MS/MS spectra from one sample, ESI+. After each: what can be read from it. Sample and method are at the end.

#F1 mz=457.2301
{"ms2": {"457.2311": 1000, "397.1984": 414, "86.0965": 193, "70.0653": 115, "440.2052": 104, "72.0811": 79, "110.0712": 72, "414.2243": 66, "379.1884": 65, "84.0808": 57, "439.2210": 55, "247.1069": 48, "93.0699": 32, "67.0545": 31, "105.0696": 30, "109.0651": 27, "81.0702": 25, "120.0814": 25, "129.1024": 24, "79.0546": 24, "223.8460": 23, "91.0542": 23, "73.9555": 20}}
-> Neutral losses: HNCO to 414.2243. By mass alone: 129.1024 C6H13N2O+, 110.0712 C5H8N3+, 109.0651 C7H9O+, 105.0696 C8H9+, 93.0699 C7H9+, 91.0542 C7H7+, 86.0965 C5H12N+, 84.0808 C5H10N+, 81.0702 C6H9+, 79.0546 C6H7+, 72.0811 C4H10N+, 70.0653 C4H8N+, 67.0545 C5H7+. Tentative formulas, best first: C23H34N2NaO6+ 0.37. It comes off at 234 s.

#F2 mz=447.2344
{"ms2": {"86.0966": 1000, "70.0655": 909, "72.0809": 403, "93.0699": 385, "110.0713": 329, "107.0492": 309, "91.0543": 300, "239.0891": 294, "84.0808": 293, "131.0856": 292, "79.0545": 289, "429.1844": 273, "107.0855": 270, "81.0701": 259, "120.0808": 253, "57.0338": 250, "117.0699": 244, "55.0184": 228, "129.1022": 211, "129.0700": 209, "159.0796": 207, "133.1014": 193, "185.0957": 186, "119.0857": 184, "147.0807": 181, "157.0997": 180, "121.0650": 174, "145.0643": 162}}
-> By mass alone: 133.1014 C10H13+, 131.0856 C10H11+, 129.1022 C6H13N2O+, 129.0700 C10H9+, 121.0650 C8H9O+, 120.0808 C8H10N+, 119.0857 C9H11+, 117.0699 C9H9+, 110.0713 C5H8N3+, 107.0855 C8H11+, 107.0492 C7H7O+, 93.0699 C7H9+, 91.0543 C7H7+, 86.0966 C5H12N+, 84.0808 C5H10N+, 81.0701 C6H9+, 79.0545 C6H7+, 72.0809 C4H10N+, 70.0655 C4H8N+, 57.0338 C3H5O+, 55.0184 C3H3O+. Tentative formulas, best first: C20H35N2O9+ 0.11. It comes off at 234 s.

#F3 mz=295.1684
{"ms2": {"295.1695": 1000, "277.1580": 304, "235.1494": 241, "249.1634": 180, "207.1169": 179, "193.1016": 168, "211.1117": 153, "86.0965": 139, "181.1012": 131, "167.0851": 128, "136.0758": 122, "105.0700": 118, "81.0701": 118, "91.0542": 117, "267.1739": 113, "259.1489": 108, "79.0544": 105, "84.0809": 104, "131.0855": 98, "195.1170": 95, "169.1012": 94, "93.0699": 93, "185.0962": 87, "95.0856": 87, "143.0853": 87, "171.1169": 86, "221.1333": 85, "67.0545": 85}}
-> Neutral losses: H2O to 277.1580, CO to 267.1739, CH2O2 to 249.1634. By mass alone: 171.1169 C13H15+, 169.1012 C13H13+, 143.0853 C11H11+, 131.0855 C10H11+, 105.0700 C8H9+, 95.0856 C7H11+, 93.0699 C7H9+, 91.0542 C7H7+, 86.0965 C5H12N+, 84.0809 C5H10N+, 81.0701 C6H9+, 79.0544 C6H7+, 67.0545 C5H7+. It comes off at 233 s.

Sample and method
Source given for the study: environmental samples
Instrument: Q Exactive
Study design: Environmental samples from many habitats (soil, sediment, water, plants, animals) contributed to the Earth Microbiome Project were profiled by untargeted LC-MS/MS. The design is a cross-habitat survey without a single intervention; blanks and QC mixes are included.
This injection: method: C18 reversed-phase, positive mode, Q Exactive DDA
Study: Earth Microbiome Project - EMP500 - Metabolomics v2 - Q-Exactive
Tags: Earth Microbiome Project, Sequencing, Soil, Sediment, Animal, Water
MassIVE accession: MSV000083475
